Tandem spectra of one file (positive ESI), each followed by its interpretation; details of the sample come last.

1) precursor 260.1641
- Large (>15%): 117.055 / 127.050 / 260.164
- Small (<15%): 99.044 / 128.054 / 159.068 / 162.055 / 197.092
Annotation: Fragments with one fitting formula: 99.044 C5H7O2+. It comes off at 0.8 min.

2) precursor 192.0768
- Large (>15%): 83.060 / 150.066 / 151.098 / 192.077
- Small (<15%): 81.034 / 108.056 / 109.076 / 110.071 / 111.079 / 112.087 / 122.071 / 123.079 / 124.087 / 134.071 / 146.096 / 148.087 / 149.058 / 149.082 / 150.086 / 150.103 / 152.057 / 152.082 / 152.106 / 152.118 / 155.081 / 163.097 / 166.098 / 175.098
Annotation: Ion formula probably C9H10N3O2+. (p = 0.60). It comes off at 0.9 min.
Annotated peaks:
81.034 = C5H5O+
83.060 = C4H7N2+
108.056 = C5H6N3+ (loss of C4H4O2)
109.076 = C6H9N2+ (loss of C3HNO2)
110.071 = C5H8N3+ (loss of C4H2O2)
122.071 = C6H8N3+ (loss of C3H2O2)
134.071 = C7H8N3+ (loss of C2H2O2)
148.087 = C8H10N3+ (loss of CO2)
149.058 = C7H7N3O+•
150.066 = C7H8N3O+ (loss of C2H2O)
192.077 = C9H10N3O2+ precursor

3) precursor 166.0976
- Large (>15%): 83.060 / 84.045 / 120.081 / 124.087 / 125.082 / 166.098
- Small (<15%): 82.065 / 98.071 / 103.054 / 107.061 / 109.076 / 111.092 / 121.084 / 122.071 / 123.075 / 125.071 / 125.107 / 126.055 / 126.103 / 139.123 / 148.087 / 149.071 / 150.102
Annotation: Likely formula C8H11N3O ([M+H]+, ion C8H12N3O+). It comes off at 0.8 min.

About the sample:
Organism or sample type: Homo sapiens
Mass spectrometer: Q Exactive
Study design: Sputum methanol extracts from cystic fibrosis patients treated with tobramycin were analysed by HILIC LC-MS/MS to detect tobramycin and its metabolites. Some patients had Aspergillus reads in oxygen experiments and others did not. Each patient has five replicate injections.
Sample: clinical group: cystic fibrosis; material: sputum; method: HILIC positive DDA Q Exactive; treatment: tobramycin; extract: methanol, then water/methanol 4:1
Project: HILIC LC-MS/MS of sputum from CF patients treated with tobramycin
Tags: Cystic fibrosis, HILIC, Sputum
MassIVE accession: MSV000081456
